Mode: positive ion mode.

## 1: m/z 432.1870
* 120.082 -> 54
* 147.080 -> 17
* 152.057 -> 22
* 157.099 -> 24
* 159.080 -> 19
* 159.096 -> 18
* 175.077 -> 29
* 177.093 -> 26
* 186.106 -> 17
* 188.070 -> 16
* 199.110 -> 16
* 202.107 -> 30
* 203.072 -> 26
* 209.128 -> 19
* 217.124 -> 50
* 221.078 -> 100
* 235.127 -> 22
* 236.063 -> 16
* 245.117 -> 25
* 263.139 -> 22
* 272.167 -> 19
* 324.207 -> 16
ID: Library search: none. No confident formula. Elutes at 3.0 min.

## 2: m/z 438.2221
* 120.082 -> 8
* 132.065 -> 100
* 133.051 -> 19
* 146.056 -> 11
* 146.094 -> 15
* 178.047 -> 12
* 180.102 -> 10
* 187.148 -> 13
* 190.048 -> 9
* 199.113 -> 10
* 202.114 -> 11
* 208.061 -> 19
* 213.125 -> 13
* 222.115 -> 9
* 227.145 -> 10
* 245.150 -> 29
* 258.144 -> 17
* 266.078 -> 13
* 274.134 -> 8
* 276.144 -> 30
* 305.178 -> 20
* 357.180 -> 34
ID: Tentative composition C21H32N3O7+. (p = 0.59). Elutes at 3.1 min.
Peak formulas, by exact mass: 357.180: C20H25N2O4+ loss of CH7NO3; 276.144: C12H22NO6+ loss of C9H10N2O; 274.134: C18H16N3+ loss of C3H16O7; 258.144: C11H20N3O4+ loss of C10H12O3; 245.150: C11H21N2O4+ loss of C10H11NO3; 208.061: C10H10NO4+; 187.148: C14H19+; 180.102: C10H14NO2+; 178.047: C4H8N3O5+; 146.056: C4H8N3O3+; 133.051: C8H7NO+•; 132.065: C5H10NO3+

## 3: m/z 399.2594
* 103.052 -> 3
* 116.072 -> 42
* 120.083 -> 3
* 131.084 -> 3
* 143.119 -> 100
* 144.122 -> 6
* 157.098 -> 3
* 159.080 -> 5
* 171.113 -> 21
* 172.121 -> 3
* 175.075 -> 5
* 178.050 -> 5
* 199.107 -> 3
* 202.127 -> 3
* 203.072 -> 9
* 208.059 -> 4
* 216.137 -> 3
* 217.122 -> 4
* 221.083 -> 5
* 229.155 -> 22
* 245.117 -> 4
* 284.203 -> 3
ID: Ion C19H35N4O5+, likely [M+H]+ of C19H34N4O5; structure open. Elutes at 3.2 min.

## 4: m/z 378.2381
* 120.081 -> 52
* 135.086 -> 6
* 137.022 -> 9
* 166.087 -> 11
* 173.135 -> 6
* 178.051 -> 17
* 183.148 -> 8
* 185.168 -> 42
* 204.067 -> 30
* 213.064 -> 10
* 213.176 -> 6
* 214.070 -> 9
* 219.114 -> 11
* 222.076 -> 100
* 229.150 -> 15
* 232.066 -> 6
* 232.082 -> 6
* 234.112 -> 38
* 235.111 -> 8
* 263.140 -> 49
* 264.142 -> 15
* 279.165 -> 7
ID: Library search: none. No confident formula. Small ions: 120.081 C8H10N+. Commonly read as 120.081 (phenylalanine immonium), though other structures fit. Elutes at 3.2 min.

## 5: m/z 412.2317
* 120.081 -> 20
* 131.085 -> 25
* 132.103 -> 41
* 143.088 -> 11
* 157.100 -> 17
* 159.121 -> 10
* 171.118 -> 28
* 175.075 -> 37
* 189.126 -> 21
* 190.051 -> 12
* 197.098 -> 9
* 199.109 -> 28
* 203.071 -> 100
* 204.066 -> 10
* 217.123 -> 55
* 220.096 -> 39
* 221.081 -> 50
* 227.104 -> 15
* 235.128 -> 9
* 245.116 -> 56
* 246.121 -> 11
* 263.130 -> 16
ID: Ion formula C21H34NO7+; adduct and structure open. A better scan would help confirm this. (p = 0.92). Elutes at 3.5 min.
Peak formulas, by exact mass: 263.130: C18H17NO+•; 221.081: C12H13O4+ loss of C9H21NO3; 220.096: C12H14NO3+ loss of C9H20O4; 217.123: C14H17O2+ loss of C7H17NO5; 204.066: C11H10NO3+; 203.071: C12H11O3+; 175.075: C11H11O2+; 157.100: C12H13+; 131.085: C10H11+

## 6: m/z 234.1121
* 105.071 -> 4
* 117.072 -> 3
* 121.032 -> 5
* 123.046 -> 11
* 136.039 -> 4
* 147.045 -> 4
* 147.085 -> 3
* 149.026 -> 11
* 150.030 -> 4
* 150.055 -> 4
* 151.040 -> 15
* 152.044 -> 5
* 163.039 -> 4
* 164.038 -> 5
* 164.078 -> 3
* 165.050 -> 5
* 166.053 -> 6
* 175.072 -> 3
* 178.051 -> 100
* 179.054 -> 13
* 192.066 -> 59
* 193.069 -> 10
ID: Ion C13H16NO3+, likely [M+H]+ of C13H15NO3; structure open. (p = 0.78). Elutes at 3.6 min.
Peak formulas, by exact mass: 192.066: C10H10NO3+ loss of C3H6; 178.051: C9H8NO3+ loss of C4H8; 163.039: C9H7O3+ loss of C4H9N; 151.040: C8H7O3+ loss of C5H9N; 150.055: C8H8NO2+ loss of C5H8O
Ranked candidates for C13H15NO3 [M+H]+: 11% CC(C)=CCc1c(O)cc2c(c1O)CNC2=O (in silico); 89% none of these

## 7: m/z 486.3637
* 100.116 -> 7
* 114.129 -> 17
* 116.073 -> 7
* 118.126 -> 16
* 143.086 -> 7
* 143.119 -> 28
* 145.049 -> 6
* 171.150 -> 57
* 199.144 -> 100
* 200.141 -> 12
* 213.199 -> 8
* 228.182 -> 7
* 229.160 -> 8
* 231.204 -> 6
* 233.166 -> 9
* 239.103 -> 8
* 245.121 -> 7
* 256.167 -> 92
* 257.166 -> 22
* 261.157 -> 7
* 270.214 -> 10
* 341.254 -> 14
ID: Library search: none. No confident formula. Small ions: 171.150 C9H19N2O+, 143.086 C11H11+. Elutes at 3.6 min.

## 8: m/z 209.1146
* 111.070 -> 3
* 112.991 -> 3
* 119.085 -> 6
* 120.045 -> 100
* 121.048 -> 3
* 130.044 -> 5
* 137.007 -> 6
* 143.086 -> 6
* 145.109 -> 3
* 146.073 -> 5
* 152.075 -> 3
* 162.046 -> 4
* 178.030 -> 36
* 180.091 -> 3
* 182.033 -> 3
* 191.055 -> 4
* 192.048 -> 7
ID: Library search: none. No confident formula. Small ions: 119.085 C9H11+. Elutes at 3.7 min.

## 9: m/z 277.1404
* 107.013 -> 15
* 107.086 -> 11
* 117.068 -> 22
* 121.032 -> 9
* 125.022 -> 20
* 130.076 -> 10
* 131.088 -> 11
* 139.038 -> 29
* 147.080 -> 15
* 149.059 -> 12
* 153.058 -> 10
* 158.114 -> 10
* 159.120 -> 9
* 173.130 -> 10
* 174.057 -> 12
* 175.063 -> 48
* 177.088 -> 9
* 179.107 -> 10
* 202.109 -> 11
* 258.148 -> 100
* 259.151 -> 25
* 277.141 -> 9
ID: Tentative composition C14H22NaO4+. May be an in-source fragment. Elutes at 3.9 min.

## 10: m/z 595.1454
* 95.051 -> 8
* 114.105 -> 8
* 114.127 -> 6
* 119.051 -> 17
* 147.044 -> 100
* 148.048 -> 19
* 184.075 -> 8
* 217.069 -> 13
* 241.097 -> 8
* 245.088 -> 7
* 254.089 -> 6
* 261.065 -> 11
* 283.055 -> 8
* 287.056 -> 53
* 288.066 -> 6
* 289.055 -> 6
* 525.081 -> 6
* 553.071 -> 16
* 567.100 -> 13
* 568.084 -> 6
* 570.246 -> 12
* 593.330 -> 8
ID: [M+H]+ of C30H26O13; a weak lead is Tiliroside, O=C(C=Cc1ccc(O)cc1)OCC1OC(Oc2c(-c3ccc(O)cc3)oc3cc(O)cc(O)c3c2=O)C(O)C(O)C1O or something close to it. (p = 0.68). Elutes at 3.9 min.
Peak formulas, by exact mass: 525.081: C29H17O10+ loss of CH10O3; 289.055: C11H13O9+; 287.056: C15H11O6+; 147.044: C9H7O2+

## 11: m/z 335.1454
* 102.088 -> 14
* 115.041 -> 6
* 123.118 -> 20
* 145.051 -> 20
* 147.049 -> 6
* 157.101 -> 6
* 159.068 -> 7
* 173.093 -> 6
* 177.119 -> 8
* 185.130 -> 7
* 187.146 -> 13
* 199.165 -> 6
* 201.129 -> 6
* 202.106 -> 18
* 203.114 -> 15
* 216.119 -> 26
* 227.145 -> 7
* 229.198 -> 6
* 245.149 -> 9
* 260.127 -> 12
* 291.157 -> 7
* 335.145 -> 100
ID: Ion formula C16H24NaO6+; adduct and structure open. This ion alone may not settle the call. Elutes at 3.9 min.

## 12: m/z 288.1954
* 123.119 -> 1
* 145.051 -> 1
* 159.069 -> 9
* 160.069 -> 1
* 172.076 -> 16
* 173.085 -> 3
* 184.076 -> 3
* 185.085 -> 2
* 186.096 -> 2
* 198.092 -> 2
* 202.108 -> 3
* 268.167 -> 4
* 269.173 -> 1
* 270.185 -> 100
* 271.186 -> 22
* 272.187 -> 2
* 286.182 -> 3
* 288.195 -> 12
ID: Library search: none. Ranked ion formulas (unconfirmed): C18H26NO2+ (score 0.91, explains 39%). Top candidate: [M+H]+ of C18H25NO2. Under C18H26NO2+: fragment formulas: 270.185 C18H24NO+, 172.076 C11H10NO+. Losses from the precursor: H2O to 270.185. Elutes at 4.0 min.

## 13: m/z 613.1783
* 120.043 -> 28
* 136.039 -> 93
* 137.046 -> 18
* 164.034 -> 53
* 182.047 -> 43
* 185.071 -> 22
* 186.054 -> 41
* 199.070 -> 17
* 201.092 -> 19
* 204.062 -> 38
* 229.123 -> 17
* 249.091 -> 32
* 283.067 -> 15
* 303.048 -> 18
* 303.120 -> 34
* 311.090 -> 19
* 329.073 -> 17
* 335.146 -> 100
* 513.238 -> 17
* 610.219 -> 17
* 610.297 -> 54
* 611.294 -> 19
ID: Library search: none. No confident formula. Elutes at 4.0 min.

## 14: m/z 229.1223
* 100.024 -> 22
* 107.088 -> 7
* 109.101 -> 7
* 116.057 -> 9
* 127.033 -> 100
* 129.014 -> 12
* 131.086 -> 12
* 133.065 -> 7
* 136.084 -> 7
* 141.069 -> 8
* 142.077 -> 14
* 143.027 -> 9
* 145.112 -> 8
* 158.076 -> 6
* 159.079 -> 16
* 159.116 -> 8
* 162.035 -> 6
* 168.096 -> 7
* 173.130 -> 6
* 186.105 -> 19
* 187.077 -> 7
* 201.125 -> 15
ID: Tentative composition C15H17O2+. Much of the strong signal is not assigned to this ion. Elutes at 4.0 min.

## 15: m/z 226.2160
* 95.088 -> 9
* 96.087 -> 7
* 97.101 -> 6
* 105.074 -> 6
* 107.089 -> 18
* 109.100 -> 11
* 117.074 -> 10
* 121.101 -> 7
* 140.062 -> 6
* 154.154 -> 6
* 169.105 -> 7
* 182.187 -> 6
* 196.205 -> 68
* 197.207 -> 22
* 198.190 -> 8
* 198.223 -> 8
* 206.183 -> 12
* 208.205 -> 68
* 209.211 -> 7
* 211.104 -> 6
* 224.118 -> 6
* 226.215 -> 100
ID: Ion formula C14H28NO+; adduct and structure open. Elutes at 4.5 min.

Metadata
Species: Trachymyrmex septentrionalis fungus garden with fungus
Mass spectrometer: maXis
Strain: JKS1884
Method: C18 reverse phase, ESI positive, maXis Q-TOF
Extract: dichloromethane-methanol 2:1
Material: fungus garden
Project: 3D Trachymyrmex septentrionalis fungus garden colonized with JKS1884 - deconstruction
